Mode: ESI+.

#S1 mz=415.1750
vs [over 50%]	373.164 [C21H25O6+ (C2H2O lost)]
s [15 to 50%]	207.116 [C16H15+], 211.111 [C15H15O+], 223.112 [C16H15O+], 225.127 [C16H17O+], 235.111 [C17H15O+], 253.121
m [4 to 15%]	155.085 [C12H11+], 169.102 [C13H13+], 181.101 [C14H13+], 183.081 [C13H11O+], 192.093 [C15H12+•], 196.089, 197.096 [C14H13O+], 199.112 [C14H15O+], 209.096 [C15H13O+], 210.104 [C15H14O+•], 220.089 [C16H12O+•], 227.106 [C15H15O2+], 271.133 [C17H19O3+], 313.143 [C19H21O4+], 374.168
Which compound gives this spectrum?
Tentative composition C23H27O7+. (p = 0.81). Energy setting: 27.5.

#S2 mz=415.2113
vs [over 50%]	137.060 [C8H9O2+], 273.112 [C16H17O4+], 295.169 [C20H23O2+], 397.164
s [15 to 50%]	105.070 [C8H9+], 107.086 [C8H11+], 119.086 [C9H11+], 131.086 [C10H11+], 135.080 [C9H11O+], 143.086 [C11H11+], 145.101 [C11H13+], 155.086 [C12H11+], 159.080 [C11H11O+], 169.101 [C13H13+], 177.091 [C11H13O2+], 183.116 [C14H15+], 189.091 [C12H13O2+], 197.096 [C14H13O+], 197.133 [C15H17+], 201.091 [C13H13O2+], 207.117 [C16H15+], 211.112 [C15H15O+], 213.090, 219.101, 225.127 [C16H17O+], 243.101 [C15H15O3+], 253.122 [C17H17O2+], 267.175 [C19H23O+], 277.158 [C20H21O+], 313.180 [C20H25O3+]
m [4 to 15%]	133.065 [C9H9O+], 133.101 [C10H13+], 157.101 [C12H13+], 187.075 [C12H11O2+], 225.091 [C15H13O2+], 355.190 [C22H27O4+ (C2H4O2 lost)]
Best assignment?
Tentative composition C24H31O6+. (p = 0.81). Energy setting: 27.5.

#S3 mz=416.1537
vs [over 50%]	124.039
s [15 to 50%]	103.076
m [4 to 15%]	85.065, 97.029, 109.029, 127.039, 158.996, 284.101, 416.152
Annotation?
Fragments with one fitting formula: 124.039 C6H6NO2+, 103.076 C5H11O2+, 97.029 C5H5O2+. Energy setting: 27.5.

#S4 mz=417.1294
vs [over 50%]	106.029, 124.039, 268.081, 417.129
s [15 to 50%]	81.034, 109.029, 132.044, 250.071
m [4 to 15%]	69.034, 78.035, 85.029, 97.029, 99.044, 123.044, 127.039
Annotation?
Tentative formulas, best first: C20H21N2O8+ (score 0.86, explains 77%). If right, neutral C20H20N2O8, [M+H]+. Assuming C20H21N2O8+: main product ions: 268.081 C12H14NO6+, 250.071 C12H12NO5+, 132.044 C8H6NO+, 127.039 C6H7O3+, 124.039 C6H6NO2+, 123.044 C7H7O2+, 109.029 C6H5O2+, 106.029 C6H4NO+, 99.044 C5H7O2+, 97.029 C5H5O2+, 85.029 C4H5O2+, 81.034 C5H5O+, 78.035 C5H4N+, 69.034 C4H5O+. Energy setting: 27.5.

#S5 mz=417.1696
vs [over 50%]	105.034 [C7H5O+]
s [15 to 50%]	192.093 [C15H12+•], 193.101 [C15H13+], 235.112 [C17H15O+]
m [4 to 15%]	95.050 [C6H7O+], 178.077, 191.085 [C15H11+], 207.117 [C16H15+], 220.088, 295.132
Annotation?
Ion C26H25O5+, likely [M+H]+ of C26H24O5; structure open. (p = 0.83). Energy setting: 27.5.

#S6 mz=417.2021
vs [over 50%]	84.081 [C5H10N+]
s [15 to 50%]	127.123 [C7H15N2+], 417.202 [precursor]
m [4 to 15%]	191.070 [C11H11O3+], 222.113 [C12H16NO3+]
Annotation?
Tentative composition C22H29N2O6+. (p = 0.62). Energy setting: 27.5.

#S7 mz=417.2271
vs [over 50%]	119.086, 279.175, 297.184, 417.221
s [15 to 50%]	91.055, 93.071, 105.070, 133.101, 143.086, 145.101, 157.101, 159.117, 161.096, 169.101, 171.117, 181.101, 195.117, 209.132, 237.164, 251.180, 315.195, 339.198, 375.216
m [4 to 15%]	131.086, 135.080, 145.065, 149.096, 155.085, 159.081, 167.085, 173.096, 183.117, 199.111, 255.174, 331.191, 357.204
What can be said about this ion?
Precursor loses C2H2O to 375.216, C6H10O5 to 255.174, C6H12O6 to 237.164. Fragments with one fitting formula: 173.096 C12H13O+, 171.117 C13H15+, 169.101 C13H13+, 159.117 C12H15+, 157.101 C12H13+, 149.096 C10H13O+, 145.101 C11H13+, 143.086 C11H11+, 135.080 C9H11O+, 133.101 C10H13+, 131.086 C10H11+, 119.086 C9H11+, 105.070 C8H9+, 91.055 C7H7+. Often a marker: 91.055 (benzyl or tropylium); isomers are possible. Energy setting: 27.5.

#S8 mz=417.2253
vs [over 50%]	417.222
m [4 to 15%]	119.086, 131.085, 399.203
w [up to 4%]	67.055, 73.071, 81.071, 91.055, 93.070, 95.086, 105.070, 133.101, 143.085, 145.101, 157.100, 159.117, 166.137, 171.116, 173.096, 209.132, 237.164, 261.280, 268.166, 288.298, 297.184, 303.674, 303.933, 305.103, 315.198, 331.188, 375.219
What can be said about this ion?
Fragments with one fitting formula: 159.117 C12H15+, 145.101 C11H13+, 133.101 C10H13+, 131.085 C10H11+, 119.086 C9H11+, 105.070 C8H9+, 95.086 C7H11+, 93.070 C7H9+, 91.055 C7H7+. Often a marker: 91.055 (benzyl or tropylium); isomers are possible. Energy setting: 27.5.

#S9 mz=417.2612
vs [over 50%]	417.261 [precursor]
w [up to 4%]	69.071 [C5H9+], 81.071 [C6H9+], 91.055 [C7H7+], 95.086 [C7H11+], 105.070 [C8H9+], 107.085 [C8H11+], 129.069 [C10H9+], 131.086 [C10H11+], 133.102 [C10H13+], 145.101 [C11H13+], 156.179, 238.893, 325.218
Annotation?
Tentative composition C23H38NaO5+. (p = 0.81). Energy setting: 27.5.

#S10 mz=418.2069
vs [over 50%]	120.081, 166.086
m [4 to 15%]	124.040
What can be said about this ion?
Fragments with one fitting formula: 124.040 C6H6NO2+, 120.081 C8H10N+. Often a marker: 120.081 (phenylalanine immonium); isomers are possible. Tentative formulas, best first: C19H32NO9+ (score 0.90, explains 90%). If right, neutral C19H28O9, [M+NH4]+. Energy setting: 27.5.

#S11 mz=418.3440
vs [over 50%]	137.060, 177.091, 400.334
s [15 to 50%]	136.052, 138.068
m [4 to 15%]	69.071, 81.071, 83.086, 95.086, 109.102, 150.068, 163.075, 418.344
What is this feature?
Precursor loses H2O to 400.334. Fragments with one fitting formula: 137.060 C8H9O2+, 109.102 C8H13+, 95.086 C7H11+. Tentative formulas, best first: C25H44N3O2+ (score 0.13, explains 79%); C23H49NO3P+ (score 0.11, explains 81%). Energy setting: 27.5.

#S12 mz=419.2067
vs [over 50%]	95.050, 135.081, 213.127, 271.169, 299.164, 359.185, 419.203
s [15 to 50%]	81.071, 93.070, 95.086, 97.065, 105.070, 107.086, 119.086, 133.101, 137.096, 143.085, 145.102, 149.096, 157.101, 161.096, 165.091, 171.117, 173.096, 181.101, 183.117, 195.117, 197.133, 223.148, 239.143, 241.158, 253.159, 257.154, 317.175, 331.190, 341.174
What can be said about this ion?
Precursor loses C6H10O5 to 257.154, C6H12O6 to 239.143. Fragments with one fitting formula: 171.117 C13H15+, 165.091 C10H13O2+, 157.101 C12H13+, 149.096 C10H13O+, 145.102 C11H13+, 143.085 C11H11+, 137.096 C9H13O+, 135.081 C9H11O+, 133.101 C10H13+, 119.086 C9H11+, 107.086 C8H11+, 105.070 C8H9+, 97.065 C6H9O+, 93.070 C7H9+. Energy setting: 27.5.

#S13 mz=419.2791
vs [over 50%]	135.081 [C9H11O+]
s [15 to 50%]	107.086 [C8H11+], 283.205 [C20H27O+]
m [4 to 15%]	79.055 [C6H7+], 81.071 [C6H9+], 93.071 [C7H9+], 95.086 [C7H11+], 105.070 [C8H9+], 119.050 [C8H7O+], 119.086 [C9H11+], 123.117 [C9H15+], 133.065 [C9H9O+], 133.101 [C10H13+], 145.065 [C10H9O+], 161.096 [C11H13O+], 163.112 [C11H15O+], 179.107 [C11H15O2+]
What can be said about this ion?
Ion C25H39O5+, likely [M+H]+ of C25H38O5; structure open. (p = 0.83). Energy setting: 27.5.

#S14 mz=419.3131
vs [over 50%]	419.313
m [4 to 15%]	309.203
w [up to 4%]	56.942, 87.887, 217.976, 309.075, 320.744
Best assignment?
Tentative composition C24H44NaO4+. Energy setting: 27.5.

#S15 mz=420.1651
vs [over 50%]	81.071 [C6H9+], 109.065 [C7H9O+]
s [15 to 50%]	79.055 [C6H7+], 85.065 [C5H9O+], 127.076 [C7H11O2+], 132.044 [C8H6NO+]
m [4 to 15%]	69.034 [C4H5O+], 81.034 [C5H5O+], 85.029 [C4H5O2+], 97.029 [C5H5O2+], 109.029 [C6H5O2+], 127.039 [C6H7O3+], 133.052, 147.080 [C10H11O+], 271.118 [C13H19O6+], 298.127
Best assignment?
Tentative composition C21H26NO8+. (p = 0.83). Energy setting: 27.5.

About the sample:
Organism listed for the study: Taxus wallichiana var. chinensis
Acquired on: Q Exactive
Data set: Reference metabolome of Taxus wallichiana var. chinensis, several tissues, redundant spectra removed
